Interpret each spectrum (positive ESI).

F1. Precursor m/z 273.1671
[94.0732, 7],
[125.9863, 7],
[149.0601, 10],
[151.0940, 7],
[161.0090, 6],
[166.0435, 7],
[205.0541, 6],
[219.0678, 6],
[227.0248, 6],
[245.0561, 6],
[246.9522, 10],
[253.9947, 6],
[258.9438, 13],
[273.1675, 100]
Best ion formula, uncertain: C12H26NaO5+. Another ion of the same compound would help confirm this. Retention 143 s.

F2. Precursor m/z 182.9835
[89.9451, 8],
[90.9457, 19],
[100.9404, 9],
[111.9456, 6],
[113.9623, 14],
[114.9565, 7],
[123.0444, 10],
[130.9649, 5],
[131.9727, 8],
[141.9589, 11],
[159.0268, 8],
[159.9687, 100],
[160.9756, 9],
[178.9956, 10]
Reads as inorganic or metal-containing ion. A better scan would help confirm this. (p = 0.67). Retention 67 s.

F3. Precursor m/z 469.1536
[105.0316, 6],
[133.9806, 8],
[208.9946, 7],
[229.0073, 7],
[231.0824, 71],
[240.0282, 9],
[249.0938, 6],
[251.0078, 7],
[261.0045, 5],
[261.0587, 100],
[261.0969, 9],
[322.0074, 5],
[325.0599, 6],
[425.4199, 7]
Ranked ion formulas (unconfirmed): C23H25N4O5S+, score 0.15. Retention 21 s.

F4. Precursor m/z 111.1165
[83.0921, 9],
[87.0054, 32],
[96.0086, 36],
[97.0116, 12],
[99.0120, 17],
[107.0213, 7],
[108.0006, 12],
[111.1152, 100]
Best ion formula, uncertain: C8H15+. A better scan would help confirm this. Retention 109 s.

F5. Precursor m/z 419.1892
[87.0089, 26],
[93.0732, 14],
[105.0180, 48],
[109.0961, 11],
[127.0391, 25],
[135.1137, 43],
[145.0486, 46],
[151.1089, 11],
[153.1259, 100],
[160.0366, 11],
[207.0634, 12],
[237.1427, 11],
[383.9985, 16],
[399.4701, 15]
Best ion formula, uncertain: C19H31O10+. A better scan would help confirm this. (p = 0.79). Retention 154 s.
Peaks:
  m/z 105.0180 C3H5O4+
  m/z 127.0391 C6H7O3+
  m/z 145.0486 C6H9O4+
  m/z 153.1259 C10H17O+
  m/z 207.0634 C11H11O4+

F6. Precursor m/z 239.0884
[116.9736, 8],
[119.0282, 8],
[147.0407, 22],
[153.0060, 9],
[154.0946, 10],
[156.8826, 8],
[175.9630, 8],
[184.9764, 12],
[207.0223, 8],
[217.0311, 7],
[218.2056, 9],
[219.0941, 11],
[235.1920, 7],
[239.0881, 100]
Best ion formula, uncertain: C10H16NaO5+. Another ion of the same compound would help confirm this. Retention 174 s.

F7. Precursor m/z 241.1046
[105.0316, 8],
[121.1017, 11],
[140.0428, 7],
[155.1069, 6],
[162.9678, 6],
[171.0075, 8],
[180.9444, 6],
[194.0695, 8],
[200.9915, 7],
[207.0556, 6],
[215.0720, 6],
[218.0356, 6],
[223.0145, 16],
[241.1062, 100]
Best ion formula, uncertain: C10H18NaO5+. Another ion of the same compound would help confirm this. Retention 170 s.

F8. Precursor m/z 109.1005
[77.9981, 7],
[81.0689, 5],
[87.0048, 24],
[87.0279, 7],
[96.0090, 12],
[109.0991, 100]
Losses from the precursor: C2H4 to 81.0689. Retention 134 s.

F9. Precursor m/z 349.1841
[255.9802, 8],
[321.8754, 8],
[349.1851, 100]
Best ion formula, uncertain: C14H30NaO8+. Another ion of the same compound would help confirm this. Retention 100 s.

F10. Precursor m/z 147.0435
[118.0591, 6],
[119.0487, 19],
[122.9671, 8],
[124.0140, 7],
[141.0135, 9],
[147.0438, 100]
The ion is C9H7O2+. Retention 126 s.

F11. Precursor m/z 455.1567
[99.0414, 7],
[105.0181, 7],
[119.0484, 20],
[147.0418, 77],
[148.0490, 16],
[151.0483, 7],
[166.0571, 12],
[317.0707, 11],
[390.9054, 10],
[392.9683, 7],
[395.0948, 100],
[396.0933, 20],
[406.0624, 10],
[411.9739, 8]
Best ion formula, uncertain: C21H27O11+. A better scan would help confirm this. Much of the strong signal is not assigned to this ion. Retention 179 s.

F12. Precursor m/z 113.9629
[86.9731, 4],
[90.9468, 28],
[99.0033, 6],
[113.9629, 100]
Probably not a sample metabolite as such: iron adduct ion, FeC2H4NO+. A better scan would help confirm this. (p = 0.93). Retention 159 s.

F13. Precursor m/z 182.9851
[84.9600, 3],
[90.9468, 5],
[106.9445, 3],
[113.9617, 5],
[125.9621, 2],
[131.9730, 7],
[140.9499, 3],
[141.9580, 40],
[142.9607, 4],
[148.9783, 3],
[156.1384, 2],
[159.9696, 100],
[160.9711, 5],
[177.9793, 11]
Reads as inorganic or metal-containing ion. (p = 0.80). Retention 115 s.

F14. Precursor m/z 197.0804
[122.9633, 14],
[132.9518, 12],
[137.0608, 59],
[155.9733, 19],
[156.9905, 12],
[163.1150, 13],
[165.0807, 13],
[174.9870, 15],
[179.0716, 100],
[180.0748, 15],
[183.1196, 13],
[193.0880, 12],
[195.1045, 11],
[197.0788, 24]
Ion C10H13O4+, likely [M+H]+ of C10H12O4; structure open. Retention 120 s.

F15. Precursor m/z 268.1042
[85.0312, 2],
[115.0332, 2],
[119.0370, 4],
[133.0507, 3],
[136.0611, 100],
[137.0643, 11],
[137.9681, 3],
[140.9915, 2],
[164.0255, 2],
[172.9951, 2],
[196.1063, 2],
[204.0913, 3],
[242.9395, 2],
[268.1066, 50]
Losses from the precursor: C5H8O4 to 136.0611. Retention 30 s.

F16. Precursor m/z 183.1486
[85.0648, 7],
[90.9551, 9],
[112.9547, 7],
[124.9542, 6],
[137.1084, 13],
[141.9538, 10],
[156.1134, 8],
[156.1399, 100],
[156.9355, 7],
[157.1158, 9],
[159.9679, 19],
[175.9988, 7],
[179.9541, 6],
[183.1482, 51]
The ion is C10H19N2O+. A better scan would help confirm this. Much of the strong signal is not assigned to this ion. Retention 177 s.

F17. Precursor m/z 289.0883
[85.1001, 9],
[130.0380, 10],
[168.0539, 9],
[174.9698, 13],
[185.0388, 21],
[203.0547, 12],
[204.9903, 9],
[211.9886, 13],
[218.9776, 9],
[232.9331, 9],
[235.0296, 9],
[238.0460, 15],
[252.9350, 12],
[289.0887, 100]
Best ion formula, uncertain: C10H18NaO8+. A better scan would help confirm this. Retention 35 s.

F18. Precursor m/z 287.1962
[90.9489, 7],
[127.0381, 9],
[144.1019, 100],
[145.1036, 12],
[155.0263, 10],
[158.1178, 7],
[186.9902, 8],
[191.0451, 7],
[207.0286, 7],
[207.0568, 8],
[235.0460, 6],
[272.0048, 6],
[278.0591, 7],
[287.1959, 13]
Best ion formula, uncertain: C14H27N2O4+. (p = 0.61). Retention 18 s.
Peaks:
  m/z 127.0381 C6H7O3+
  m/z 144.1019 C7H14NO2+
  m/z 158.1178 C8H16NO2+
  m/z 287.1959 precursor

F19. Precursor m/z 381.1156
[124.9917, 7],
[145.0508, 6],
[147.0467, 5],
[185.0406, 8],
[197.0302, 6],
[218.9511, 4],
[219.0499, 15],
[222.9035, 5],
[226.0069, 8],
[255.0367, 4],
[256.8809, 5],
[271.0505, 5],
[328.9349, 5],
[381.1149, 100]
Best ion formula, uncertain: C16H22NaO9+. A better scan would help confirm this. Retention 119 s.

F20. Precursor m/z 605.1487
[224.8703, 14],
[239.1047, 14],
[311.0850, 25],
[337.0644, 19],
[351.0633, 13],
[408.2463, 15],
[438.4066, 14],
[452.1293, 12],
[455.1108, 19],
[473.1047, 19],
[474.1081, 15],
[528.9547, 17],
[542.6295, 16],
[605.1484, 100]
Best ion formula, uncertain: C26H30NaO15+. (p = 0.57). Retention 107 s.
Peaks:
  m/z 337.0644 C17H14NaO6+
  m/z 473.1047 C21H22NaO11+
  m/z 605.1484 precursor

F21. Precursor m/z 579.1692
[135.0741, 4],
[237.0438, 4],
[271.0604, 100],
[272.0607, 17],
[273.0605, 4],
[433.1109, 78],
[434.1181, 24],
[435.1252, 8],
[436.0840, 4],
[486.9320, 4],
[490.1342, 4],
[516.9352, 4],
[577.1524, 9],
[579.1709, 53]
Tentatively Isorhoifolin, CC1OC(OCC2OC(Oc3cc(O)c4c(=O)cc(-c5ccc(O)cc5)oc4c3)C(O)C(O)C2O)C(O)C(O)C1O or a related isomer (C27H30O14, [M+H]+). (p = 0.65). Retention 161 s.
Peaks:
  m/z 271.0604 C15H11O5+
  m/z 273.0605 C11H13O8+
  m/z 433.1109 C21H21O10+
  m/z 435.1252 C21H23O10+
  m/z 579.1709 precursor
Structure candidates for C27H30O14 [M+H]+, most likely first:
  0.65 Isorhoifolin, CC1OC(OCC2OC(Oc3cc(O)c4c(=O)cc(-c5ccc(O)cc5)oc4c3)C(O)C(O)C2O)C(O)C(O)C1O
  0.35 something else

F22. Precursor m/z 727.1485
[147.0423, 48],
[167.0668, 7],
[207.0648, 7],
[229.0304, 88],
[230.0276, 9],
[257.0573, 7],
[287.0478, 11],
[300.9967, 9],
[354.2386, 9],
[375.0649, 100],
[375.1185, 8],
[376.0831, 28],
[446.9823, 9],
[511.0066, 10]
Best ion formula, uncertain: C32H32NaO18+. A better scan would help confirm this. (p = 0.81). Retention 176 s.
Peaks:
  m/z 167.0668 C7H12NaO3+
  m/z 207.0648 C11H11O4+
  m/z 229.0304 C7H10NaO7+
  m/z 511.0066 C21H12NaO14+

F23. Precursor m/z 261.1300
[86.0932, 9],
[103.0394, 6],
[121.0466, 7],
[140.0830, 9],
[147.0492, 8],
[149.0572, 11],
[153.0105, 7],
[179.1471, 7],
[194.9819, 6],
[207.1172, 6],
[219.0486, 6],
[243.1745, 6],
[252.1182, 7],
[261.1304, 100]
The ion is C10H22NaO6+. Another ion of the same compound would help confirm this. Retention 82 s.

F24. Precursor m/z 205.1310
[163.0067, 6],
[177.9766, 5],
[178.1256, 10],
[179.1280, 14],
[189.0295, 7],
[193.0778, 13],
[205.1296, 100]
The ion is C10H18N2NaO+. A better scan would help confirm this. Retention 178 s.

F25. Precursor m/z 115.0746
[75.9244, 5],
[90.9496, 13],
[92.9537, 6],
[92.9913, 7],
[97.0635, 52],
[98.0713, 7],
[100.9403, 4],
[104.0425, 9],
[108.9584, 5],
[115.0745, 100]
Ion C6H11O2+, likely [M+H]+ of C6H10O2; structure open. A better scan would help confirm this. (p = 0.90). Retention 92 s.
Peaks:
  m/z 97.0635 C6H9O+
  m/z 115.0745 precursor
Structure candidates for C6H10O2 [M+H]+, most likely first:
  0.13 Gamma-Caprolactone, CCC1CCC(=O)O1
  0.04 5-Hexanolide, CC1CCCC(=O)O1
  0.04 Cyclopentanecarboxylic acid, O=C(O)C1CCCC1
  0.04 Hexane-2,5-dione, CC(=O)CCC(C)=O
  0.03 4-Methyl-2-pentenoic acid, CC(C)C=CC(=O)O
  0.72 something else

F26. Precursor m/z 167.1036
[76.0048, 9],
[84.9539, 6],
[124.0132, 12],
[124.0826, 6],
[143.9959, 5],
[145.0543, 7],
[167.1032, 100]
Best ion formula, uncertain: C8H16NaO2+. A better scan would help confirm this. Retention 122 s.

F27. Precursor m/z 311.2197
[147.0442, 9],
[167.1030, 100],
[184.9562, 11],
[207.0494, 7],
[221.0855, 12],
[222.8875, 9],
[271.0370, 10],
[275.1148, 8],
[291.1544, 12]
Best ion formula, uncertain: C16H32NaO4+. A better scan would help confirm this. (p = 0.83). Retention 135 s.
Peaks:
  m/z 167.1030 C8H16NaO2+

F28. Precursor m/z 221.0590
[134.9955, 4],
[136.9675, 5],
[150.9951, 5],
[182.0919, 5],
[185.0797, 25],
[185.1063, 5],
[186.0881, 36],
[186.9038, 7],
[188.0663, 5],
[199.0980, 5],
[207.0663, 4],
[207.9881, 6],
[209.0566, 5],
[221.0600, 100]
Best ion formula, uncertain: C10H10ClN4+. Retention 78 s.

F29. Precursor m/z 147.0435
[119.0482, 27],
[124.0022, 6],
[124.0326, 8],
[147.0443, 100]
Best ion formula, uncertain: C9H7O2+. (p = 0.86). Retention 179 s.
Peaks:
  m/z 119.0482 C8H7O+
  m/z 147.0443 precursor

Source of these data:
Species: Citrus medica
Instrument: maXis 4G
Study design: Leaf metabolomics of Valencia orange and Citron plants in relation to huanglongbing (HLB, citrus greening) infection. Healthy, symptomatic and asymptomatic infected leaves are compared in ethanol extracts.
Sample metadata: material: leaf; strain: Citron; extract: ethanol
Data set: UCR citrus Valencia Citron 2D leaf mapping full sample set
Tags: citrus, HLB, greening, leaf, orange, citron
